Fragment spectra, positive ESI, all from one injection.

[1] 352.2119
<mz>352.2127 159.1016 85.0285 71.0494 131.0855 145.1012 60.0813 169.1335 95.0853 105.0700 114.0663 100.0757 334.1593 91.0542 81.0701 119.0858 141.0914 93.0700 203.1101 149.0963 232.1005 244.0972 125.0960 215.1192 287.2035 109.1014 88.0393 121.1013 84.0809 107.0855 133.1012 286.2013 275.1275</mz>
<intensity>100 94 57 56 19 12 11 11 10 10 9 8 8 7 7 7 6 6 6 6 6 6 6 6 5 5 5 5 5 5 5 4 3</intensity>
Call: A weak lead: CAR 12:4;O, C19H29NO5, [M+H]+. (p = 0.51). Eluted at 169 s.
Peaks:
- m/z 60.0813 C3H10N+
- m/z 71.0494 C4H7O+
- m/z 81.0701 C6H9+
- m/z 84.0809 C5H10N+
- m/z 85.0285 C4H5O2+
- m/z 88.0393 C3H6NO2+
- m/z 91.0542 C7H7+
- m/z 93.0700 C7H9+
- m/z 95.0853 C7H11+
- m/z 100.0757 C5H10NO+
- m/z 105.0700 C8H9+
- m/z 107.0855 C8H11+
- m/z 109.1014 C8H13+
- m/z 119.0858 C9H11+
- m/z 121.1013 C9H13+
- m/z 125.0960 C8H13O+
- m/z 131.0855 C10H11+
- m/z 133.1012 C10H13+
- m/z 141.0914 C8H13O2+
- m/z 145.1012 C11H13+
- m/z 149.0963 C10H13O+
- m/z 159.1016 C8H15O3+
- m/z 286.2013 C15H28NO4+ (loss of C4H2O)
- m/z 352.2127 C19H30NO5+ (precursor)

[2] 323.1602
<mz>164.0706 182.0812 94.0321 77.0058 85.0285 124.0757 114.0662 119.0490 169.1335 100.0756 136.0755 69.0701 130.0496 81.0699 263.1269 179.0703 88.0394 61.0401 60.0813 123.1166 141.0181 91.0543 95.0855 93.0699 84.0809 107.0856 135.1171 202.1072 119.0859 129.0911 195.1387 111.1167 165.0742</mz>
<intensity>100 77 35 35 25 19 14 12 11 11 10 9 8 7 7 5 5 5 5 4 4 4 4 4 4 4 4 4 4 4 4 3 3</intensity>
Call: Best ion formula, uncertain: C16H23N2O5+. (p = 0.57). Eluted at 171 s.
Possible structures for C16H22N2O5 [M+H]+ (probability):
- CCC(C)NC(=O)COC(=O)CN1C(=O)C2CC=CCC2C1=O: 4%
- CC(C)(C)NC(=O)COC(=O)CN1C(=O)C2CC=CCC2C1=O: 4%
- CC(C)CNC(=O)COC(=O)CN1C(=O)C2CC=CCC2C1=O: 4%
- CCCCNC(=O)COC(=O)CN1C(=O)C2CC=CCC2C1=O: 3%
- none of these: 85%
Peaks:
- m/z 60.0813 C3H10N+
- m/z 69.0701 C5H9+
- m/z 81.0699 C6H9+
- m/z 85.0285 C4H5O2+
- m/z 88.0394 C3H6NO2+
- m/z 91.0543 C7H7+
- m/z 100.0756 C5H10NO+
- m/z 119.0490 C8H7O+
- m/z 123.1166 C9H15+
- m/z 124.0757 C7H10NO+
- m/z 130.0496 C5H8NO3+
- m/z 136.0755 C8H10NO+
- m/z 141.0181 C6H5O4+
- m/z 164.0706 C9H10NO2+
- m/z 169.1335 C9H17N2O+
- m/z 179.0703 C10H11O3+
- m/z 182.0812 C9H12NO3+
- m/z 263.1269 C15H19O4+ (loss of CH4N2O)

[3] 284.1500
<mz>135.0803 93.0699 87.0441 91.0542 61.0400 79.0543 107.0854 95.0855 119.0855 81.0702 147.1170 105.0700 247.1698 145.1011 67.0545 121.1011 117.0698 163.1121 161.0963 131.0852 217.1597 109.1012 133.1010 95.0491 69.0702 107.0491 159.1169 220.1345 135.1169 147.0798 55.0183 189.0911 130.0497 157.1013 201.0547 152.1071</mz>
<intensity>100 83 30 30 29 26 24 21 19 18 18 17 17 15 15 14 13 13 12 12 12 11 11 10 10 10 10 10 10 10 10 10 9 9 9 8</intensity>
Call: Best ion formula, uncertain: C14H22NO5+. Another ion of the same compound would help confirm this. (p = 0.84). Eluted at 224 s.
Peaks:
- m/z 55.0183 C3H3O+
- m/z 67.0545 C5H7+
- m/z 69.0702 C5H9+
- m/z 79.0543 C6H7+
- m/z 81.0702 C6H9+
- m/z 87.0441 C4H7O2+
- m/z 91.0542 C7H7+
- m/z 93.0699 C7H9+
- m/z 95.0491 C6H7O+
- m/z 95.0855 C7H11+
- m/z 105.0700 C8H9+
- m/z 107.0491 C7H7O+
- m/z 107.0854 C8H11+
- m/z 109.1012 C8H13+
- m/z 117.0698 C9H9+
- m/z 119.0855 C9H11+
- m/z 121.1011 C9H13+
- m/z 130.0497 C5H8NO3+
- m/z 131.0852 C10H11+
- m/z 133.1010 C10H13+
- m/z 135.0803 C9H11O+
- m/z 135.1169 C10H15+
- m/z 145.1011 C11H13+
- m/z 147.0798 C10H11O+
- m/z 147.1170 C11H15+
- m/z 152.1071 C9H14NO+
- m/z 157.1013 C12H13+
- m/z 159.1169 C12H15+
- m/z 161.0963 C11H13O+
- m/z 163.1121 C11H15O+
- m/z 189.0911 C12H13O2+ (loss of C2H9NO3)

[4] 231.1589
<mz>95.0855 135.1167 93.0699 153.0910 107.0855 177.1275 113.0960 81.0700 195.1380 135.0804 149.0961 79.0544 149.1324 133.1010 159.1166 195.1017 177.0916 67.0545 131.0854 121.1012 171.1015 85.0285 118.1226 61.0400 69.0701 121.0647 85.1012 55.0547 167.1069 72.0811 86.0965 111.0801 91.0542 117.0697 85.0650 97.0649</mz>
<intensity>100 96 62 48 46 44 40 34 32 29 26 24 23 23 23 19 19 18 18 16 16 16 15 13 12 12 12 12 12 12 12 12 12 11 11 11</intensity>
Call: Precursor loses 2 H2O to 195.1380, 3 H2O to 177.1275, C6H10O4 to 85.1012. Small ions: 171.1015 C9H15O3+, 113.0960 C7H13O+, 97.0649 C6H9O+, 95.0855 C7H11+, 86.0965 C5H12N+, 85.1012 C6H13+, 85.0650 C5H9O+, 85.0285 C4H5O2+, 81.0700 C6H9+, 72.0811 C4H10N+, 69.0701 C5H9+, 67.0545 C5H7+, 55.0547 C4H7+. No formula scored well. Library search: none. Eluted at 179 s.

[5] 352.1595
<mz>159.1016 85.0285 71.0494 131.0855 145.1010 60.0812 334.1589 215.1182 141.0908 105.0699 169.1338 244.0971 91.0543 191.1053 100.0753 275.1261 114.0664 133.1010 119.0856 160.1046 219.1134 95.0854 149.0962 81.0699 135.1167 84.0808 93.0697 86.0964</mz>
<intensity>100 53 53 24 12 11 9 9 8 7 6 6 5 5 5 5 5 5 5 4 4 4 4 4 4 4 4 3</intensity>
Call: Small ions: 169.1338 C9H17N2O+, 159.1016 C8H15O3+, 145.1010 C11H13+, 141.0908 C8H13O2+, 131.0855 C10H11+, 105.0699 C8H9+, 91.0543 C7H7+, 85.0285 C4H5O2+, 71.0494 C4H7O+, 60.0812 C3H10N+. No formula scored well. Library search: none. Eluted at 168 s.

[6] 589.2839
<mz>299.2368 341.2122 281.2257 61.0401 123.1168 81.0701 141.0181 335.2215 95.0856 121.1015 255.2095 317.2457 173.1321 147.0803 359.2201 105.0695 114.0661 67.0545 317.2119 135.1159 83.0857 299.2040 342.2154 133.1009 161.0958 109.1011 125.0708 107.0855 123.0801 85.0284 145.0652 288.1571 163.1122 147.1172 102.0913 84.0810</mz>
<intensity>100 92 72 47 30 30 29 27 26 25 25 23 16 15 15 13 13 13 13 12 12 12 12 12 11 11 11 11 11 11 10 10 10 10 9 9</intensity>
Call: Small ions: 173.1321 C13H17+, 163.1122 C11H15O+, 147.1172 C11H15+, 133.1009 C10H13+, 125.0708 C6H9N2O+, 123.1168 C9H15+, 121.1015 C9H13+, 114.0661 C4H8N3O+, 109.1011 C8H13+, 107.0855 C8H11+, 105.0695 C8H9+, 102.0913 C5H12NO+, 95.0856 C7H11+, 85.0284 C4H5O2+, 84.0810 C5H10N+, 83.0857 C6H11+, 81.0701 C6H9+, 67.0545 C5H7+. No formula scored well. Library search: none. Eluted at 224 s.

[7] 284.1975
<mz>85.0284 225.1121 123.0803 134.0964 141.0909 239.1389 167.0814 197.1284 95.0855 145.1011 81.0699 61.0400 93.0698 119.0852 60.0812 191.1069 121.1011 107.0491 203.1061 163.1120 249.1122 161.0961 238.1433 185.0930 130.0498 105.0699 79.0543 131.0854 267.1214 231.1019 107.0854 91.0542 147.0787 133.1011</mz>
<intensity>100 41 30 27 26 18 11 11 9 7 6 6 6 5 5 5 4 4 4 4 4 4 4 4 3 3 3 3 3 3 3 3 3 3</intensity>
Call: Precursor loses C2H7N to 239.1389. Small ions: 167.0814 C8H11N2O2+, 145.1011 C11H13+, 141.0909 C8H13O2+, 134.0964 C9H12N+, 123.0803 C8H11O+, 119.0852 C9H11+, 95.0855 C7H11+, 93.0698 C7H9+, 85.0284 C4H5O2+, 81.0699 C6H9+. Tentative formulas, best first: C12H31NO4P+, score 0.14. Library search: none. Eluted at 186 s.

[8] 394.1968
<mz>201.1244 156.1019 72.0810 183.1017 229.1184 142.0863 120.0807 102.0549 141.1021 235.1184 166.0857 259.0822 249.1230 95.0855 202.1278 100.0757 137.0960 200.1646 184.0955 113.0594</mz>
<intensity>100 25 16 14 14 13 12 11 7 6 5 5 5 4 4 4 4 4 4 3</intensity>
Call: Best ion formula, uncertain: C19H28N3O6+. This scan alone may not settle the call. (p = 0.74). Eluted at 170 s.
Peaks:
- m/z 72.0810 C4H10N+
- m/z 95.0855 C7H11+
- m/z 100.0757 C5H10NO+
- m/z 102.0549 C4H8NO2+
- m/z 120.0807 C8H10N+
- m/z 141.1021 C7H13N2O+
- m/z 142.0863 C7H12NO2+
- m/z 156.1019 C8H14NO2+
- m/z 166.0857 C9H12NO2+
- m/z 183.1017 C10H15O3+
- m/z 229.1184 C10H17N2O4+
- m/z 235.1184 C10H19O6+
- m/z 249.1230 C13H17N2O3+

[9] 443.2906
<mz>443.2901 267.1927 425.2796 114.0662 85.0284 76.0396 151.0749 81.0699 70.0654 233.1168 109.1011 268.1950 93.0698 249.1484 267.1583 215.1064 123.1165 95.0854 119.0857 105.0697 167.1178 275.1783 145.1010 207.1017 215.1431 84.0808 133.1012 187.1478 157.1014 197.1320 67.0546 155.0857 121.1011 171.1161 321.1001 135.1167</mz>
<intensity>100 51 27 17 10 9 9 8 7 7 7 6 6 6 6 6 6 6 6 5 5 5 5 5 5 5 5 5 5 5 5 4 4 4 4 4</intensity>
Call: Precursor loses H2O to 425.2796. Small ions: 171.1161 C13H15+, 167.1178 C9H15N2O+, 157.1014 C12H13+, 155.0857 C12H11+, 145.1010 C11H13+, 135.1167 C10H15+, 133.1012 C10H13+, 123.1165 C9H15+, 121.1011 C9H13+, 119.0857 C9H11+, 114.0662 C4H8N3O+, 109.1011 C8H13+, 105.0697 C8H9+, 95.0854 C7H11+, 93.0698 C7H9+, 85.0284 C4H5O2+, 84.0808 C5H10N+, 81.0699 C6H9+, 76.0396 C2H6NO2+, 70.0654 C4H8N+, 67.0546 C5H7+. No formula scored well. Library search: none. Eluted at 213 s.

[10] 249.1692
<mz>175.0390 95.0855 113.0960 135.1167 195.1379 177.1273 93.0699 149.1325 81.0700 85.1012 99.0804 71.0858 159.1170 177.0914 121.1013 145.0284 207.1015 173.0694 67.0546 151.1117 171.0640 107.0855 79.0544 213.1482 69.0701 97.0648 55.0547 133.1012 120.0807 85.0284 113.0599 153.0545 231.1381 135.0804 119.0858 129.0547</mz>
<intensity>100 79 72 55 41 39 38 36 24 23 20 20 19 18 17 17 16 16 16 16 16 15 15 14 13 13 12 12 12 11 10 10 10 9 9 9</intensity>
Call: Precursor loses 2 H2O to 213.1482, 3 H2O to 195.1379. Small ions: 159.1170 C12H15+, 133.1012 C10H13+, 121.1013 C9H13+, 120.0807 C8H10N+, 119.0858 C9H11+, 113.0960 C7H13O+, 107.0855 C8H11+, 99.0804 C6H11O+, 93.0699 C7H9+, 85.1012 C6H13+, 81.0700 C6H9+, 79.0544 C6H7+, 71.0858 C5H11+, 69.0701 C5H9+, 67.0546 C5H7+, 55.0547 C4H7+. No formula scored well. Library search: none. Eluted at 187 s.

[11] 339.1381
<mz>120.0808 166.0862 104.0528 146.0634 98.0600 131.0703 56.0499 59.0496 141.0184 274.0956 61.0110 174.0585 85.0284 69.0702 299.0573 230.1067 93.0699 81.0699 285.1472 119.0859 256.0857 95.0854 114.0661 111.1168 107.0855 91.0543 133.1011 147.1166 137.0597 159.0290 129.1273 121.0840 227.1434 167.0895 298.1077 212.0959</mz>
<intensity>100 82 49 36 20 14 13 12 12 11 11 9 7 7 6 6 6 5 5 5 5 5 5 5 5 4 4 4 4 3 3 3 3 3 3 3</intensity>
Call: Likely N-acetyl-methionyl-phenylalanine, CSCCC(NC(C)=O)C(=O)NC(Cc1ccccc1)C(=O)O or a close isomer (C16H22N2O4S, [M+H]+). Likely class: Carboxylic acids and derivatives. (p = 0.75). Eluted at 203 s.
Possible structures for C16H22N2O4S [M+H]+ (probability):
- N-acetyl-methionyl-phenylalanine, CSCCC(NC(C)=O)C(=O)NC(Cc1ccccc1)C(=O)O: 75%
- none of these: 25%
Peaks:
- m/z 56.0499 C3H6N+
- m/z 59.0496 C3H7O+
- m/z 61.0110 C2H5S+
- m/z 69.0702 C5H9+
- m/z 81.0699 C6H9+
- m/z 85.0284 C4H5O2+
- m/z 91.0543 C7H7+
- m/z 93.0699 C7H9+
- m/z 95.0854 C7H11+
- m/z 98.0600 C5H8NO+
- m/z 104.0528 C4H10NS+
- m/z 107.0855 C8H11+
- m/z 111.1168 C8H15+
- m/z 119.0859 C9H11+
- m/z 120.0808 C8H10N+
- m/z 131.0703 C6H11O3+
- m/z 133.1011 C10H13+
- m/z 141.0184 C6H5O4+
- m/z 146.0634 C6H12NOS+
- m/z 147.1166 C11H15+
- m/z 166.0862 C9H12NO2+
- m/z 174.0585 C7H12NO2S+

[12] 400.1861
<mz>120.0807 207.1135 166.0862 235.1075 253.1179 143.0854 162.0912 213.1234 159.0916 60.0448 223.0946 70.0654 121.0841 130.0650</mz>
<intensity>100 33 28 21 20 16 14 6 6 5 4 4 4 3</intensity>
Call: Likely Phe-Ser-Phe, NC(Cc1ccccc1)C(=O)NC(CO)C(=O)NC(Cc1ccccc1)C(=O)O or a close isomer (C21H25N3O5, [M+H]+). Likely class: Polypeptides. (p = 0.74). Eluted at 172 s.
Possible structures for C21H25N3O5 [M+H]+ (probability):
- Phe-Ser-Phe, NC(Cc1ccccc1)C(=O)NC(CO)C(=O)NC(Cc1ccccc1)C(=O)O: 74%
- none of these: 26%
Peaks:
- m/z 60.0448 C2H6NO+
- m/z 70.0654 C4H8N+
- m/z 120.0807 C8H10N+
- m/z 143.0854 C11H11+
- m/z 159.0916 C10H11N2+
- m/z 162.0912 C10H12NO+
- m/z 166.0862 C9H12NO2+
- m/z 207.1135 C11H15N2O2+
- m/z 213.1234 C10H17N2O3+
- m/z 235.1075 C12H15N2O3+
- m/z 253.1179 C12H17N2O4+

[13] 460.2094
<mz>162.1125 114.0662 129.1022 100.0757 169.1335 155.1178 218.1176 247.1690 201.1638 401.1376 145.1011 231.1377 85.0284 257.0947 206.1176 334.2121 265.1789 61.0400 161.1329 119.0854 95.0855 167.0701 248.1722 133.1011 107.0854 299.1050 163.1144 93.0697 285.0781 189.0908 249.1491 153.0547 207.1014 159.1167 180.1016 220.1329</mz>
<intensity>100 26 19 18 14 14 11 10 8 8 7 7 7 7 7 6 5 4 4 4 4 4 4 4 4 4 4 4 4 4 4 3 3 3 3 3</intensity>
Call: Small ions: 169.1335 C9H17N2O+, 162.1125 C7H16NO3+, 155.1178 C8H15N2O+, 145.1011 C11H13+, 129.1022 C6H13N2O+, 114.0662 C4H8N3O+, 100.0757 C5H10NO+, 85.0284 C4H5O2+. Tentative formulas, best first: C20H34N3O7S+, score 0.10. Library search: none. Eluted at 198 s.

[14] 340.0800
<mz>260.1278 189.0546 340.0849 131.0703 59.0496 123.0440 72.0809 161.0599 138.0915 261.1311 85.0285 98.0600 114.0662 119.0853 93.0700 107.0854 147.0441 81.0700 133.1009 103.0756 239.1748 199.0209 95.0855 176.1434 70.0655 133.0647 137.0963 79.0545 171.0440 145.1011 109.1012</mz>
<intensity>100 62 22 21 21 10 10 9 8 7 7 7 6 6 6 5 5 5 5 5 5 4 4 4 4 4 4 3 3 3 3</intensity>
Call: Small ions: 138.0915 C8H12NO+, 131.0703 C6H11O3+, 123.0440 C7H7O2+, 119.0853 C9H11+, 114.0662 C4H8N3O+, 107.0854 C8H11+, 98.0600 C5H8NO+, 93.0700 C7H9+, 85.0285 C4H5O2+, 72.0809 C4H10N+, 59.0496 C3H7O+. No formula scored well. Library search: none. Eluted at 209 s.

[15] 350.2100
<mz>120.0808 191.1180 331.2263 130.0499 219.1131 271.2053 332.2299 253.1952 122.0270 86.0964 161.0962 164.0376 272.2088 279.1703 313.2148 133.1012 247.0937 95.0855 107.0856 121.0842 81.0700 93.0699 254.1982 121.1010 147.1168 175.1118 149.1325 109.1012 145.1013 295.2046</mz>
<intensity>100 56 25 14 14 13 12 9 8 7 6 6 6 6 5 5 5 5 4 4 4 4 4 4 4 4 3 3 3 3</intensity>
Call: Small ions: 130.0499 C5H8NO3+, 120.0808 C8H10N+, 86.0964 C5H12N+. No formula scored well. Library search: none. Eluted at 215 s.

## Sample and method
Source: Homo sapiens
Acquired on: Q Exactive
Preparation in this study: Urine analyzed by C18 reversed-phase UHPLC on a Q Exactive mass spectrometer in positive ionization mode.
Method: C18 RP-UHPLC positive mode, Q Exactive
Clinical group: type 1 diabetes
Material: urine
Data set: SEED Grants - - Urine
